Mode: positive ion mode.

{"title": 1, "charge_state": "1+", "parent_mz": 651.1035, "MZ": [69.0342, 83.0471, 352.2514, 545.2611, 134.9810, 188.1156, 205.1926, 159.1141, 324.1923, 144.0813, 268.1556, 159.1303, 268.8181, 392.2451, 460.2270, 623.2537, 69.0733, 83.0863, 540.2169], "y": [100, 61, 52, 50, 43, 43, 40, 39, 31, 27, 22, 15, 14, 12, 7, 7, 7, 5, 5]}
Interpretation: Low-mass fragments fit 144.0813 C10H10N+, 69.0342 C4H5O+. It comes off at 289 s.

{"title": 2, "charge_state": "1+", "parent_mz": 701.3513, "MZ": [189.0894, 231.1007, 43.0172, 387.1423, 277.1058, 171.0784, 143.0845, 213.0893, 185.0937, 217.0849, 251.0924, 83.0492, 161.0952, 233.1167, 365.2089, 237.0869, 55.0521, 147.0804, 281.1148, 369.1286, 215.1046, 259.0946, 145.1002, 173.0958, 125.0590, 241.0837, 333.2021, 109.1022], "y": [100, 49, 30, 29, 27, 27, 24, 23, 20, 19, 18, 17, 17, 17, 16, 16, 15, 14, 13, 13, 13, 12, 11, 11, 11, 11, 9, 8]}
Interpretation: Best ion formula, uncertain: C36H54NaO12+. This scan alone may not settle the call. Estimated probability 0.54. It comes off at 294 s.
Fragment ions: 43.0172: C2H3O+ | 83.0492: C5H7O+ | 125.0590: C7H9O2+ | 143.0845: C11H11+ | 145.1002: C11H13+ | 147.0804: C10H11O+ | 161.0952: C11H13O+ | 171.0784: C10H12NaO+ | 173.0958: C12H13O+ | 185.0937: C11H14NaO+ | 217.0849: C13H13O3+ | 231.1007: C14H15O3+ | 233.1167: C14H17O3+ | 237.0869: C14H14NaO2+ | 251.0924: C13H15O5+ | 333.2021: C18H30NaO4+

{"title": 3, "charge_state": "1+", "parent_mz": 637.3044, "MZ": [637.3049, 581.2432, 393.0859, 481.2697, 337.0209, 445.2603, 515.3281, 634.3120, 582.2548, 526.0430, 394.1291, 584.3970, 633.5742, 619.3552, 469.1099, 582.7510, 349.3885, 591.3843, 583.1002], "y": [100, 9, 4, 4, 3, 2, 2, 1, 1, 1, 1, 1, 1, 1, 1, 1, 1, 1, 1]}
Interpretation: Best ion formula, uncertain: C23H46N6NaO13+. This scan alone may not settle the call. Estimated probability 0.84. It comes off at 300 s.
Fragment ions: 469.1099: C11H22N6NaO13+ | 582.2548: C20H41N5NaO13+ (loss of C3H5N) | 637.3049: C23H46N6NaO13+ precursor
Possible structures for C23H46N6O13 [M+Na]+ (probability): 0.19 Neomycin, NCC1OC(OC2C(CO)OC(OC3C(O)C(N)CC(N)C3OC3OC(CN)C(O)C(O)C3N)C2O)C(N)C(O)C1O | 0.81 not listed

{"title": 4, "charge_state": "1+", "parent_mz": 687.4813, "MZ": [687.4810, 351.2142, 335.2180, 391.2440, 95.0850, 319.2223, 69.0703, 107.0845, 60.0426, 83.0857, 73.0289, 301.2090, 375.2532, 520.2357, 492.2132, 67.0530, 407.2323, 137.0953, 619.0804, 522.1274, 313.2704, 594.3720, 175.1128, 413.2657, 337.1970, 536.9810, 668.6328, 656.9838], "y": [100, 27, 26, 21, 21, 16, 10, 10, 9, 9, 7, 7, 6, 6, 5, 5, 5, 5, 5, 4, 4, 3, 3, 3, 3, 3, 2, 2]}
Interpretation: Low-mass fragments fit 95.0850 C7H11+, 83.0857 C6H11+, 73.0289 C3H5O2+, 69.0703 C5H9+. It comes off at 302 s.

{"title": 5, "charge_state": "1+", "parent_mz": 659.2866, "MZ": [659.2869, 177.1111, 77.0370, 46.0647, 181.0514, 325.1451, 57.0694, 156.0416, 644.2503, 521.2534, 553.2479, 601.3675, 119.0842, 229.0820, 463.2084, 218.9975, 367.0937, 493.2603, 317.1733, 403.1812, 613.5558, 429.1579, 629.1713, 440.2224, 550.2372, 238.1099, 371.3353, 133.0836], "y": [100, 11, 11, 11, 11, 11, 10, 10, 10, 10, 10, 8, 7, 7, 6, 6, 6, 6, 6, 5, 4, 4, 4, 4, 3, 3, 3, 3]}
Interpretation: Best ion formula, uncertain: C33H50NaO8P2+. This ion alone may not settle the call. Estimated probability 0.64. It comes off at 299 s.
Fragment ions: 57.0694: C4H9+ | 119.0842: C9H11+ | 156.0416: C7H8O4+• | 659.2869: C33H50NaO8P2+ precursor

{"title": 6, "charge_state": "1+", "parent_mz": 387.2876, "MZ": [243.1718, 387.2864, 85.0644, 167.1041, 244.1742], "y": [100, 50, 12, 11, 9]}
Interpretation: Best ion formula, uncertain: C23H40NaO3+. Estimated probability 0.65. It comes off at 301 s.
Fragment ions: 85.0644: C5H9O+ | 167.1041: C8H16NaO2+ | 243.1718: C15H24NaO+ | 387.2864: C23H40NaO3+ precursor

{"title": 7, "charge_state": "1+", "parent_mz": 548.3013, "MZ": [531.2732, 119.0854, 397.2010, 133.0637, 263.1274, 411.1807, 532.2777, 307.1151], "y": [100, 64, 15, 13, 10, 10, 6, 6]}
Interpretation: Ion C33H42NO6+, likely [M+NH4]+ of C33H38O6; structure open. Estimated probability 0.90. It comes off at 292 s.
Fragment ions: 119.0854: C9H11+ | 133.0637: C9H9O+ | 263.1274: C15H19O4+ | 307.1151: C16H19O6+ | 397.2010: C24H29O5+ | 411.1807: C24H27O6+ | 531.2732: C33H39O6+ (loss of NH3)

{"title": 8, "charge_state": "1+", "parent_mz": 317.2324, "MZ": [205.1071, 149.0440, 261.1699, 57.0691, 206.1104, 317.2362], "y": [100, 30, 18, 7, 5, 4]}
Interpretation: Mass differences fit C4H8 to 261.1699. Low-mass fragments fit 57.0691 C4H9+. It comes off at 291 s.

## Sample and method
Source: Thapsia garganica
Preparation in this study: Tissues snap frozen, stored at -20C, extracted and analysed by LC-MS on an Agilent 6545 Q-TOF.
Study: Thapsia Chemical Defense
Tags: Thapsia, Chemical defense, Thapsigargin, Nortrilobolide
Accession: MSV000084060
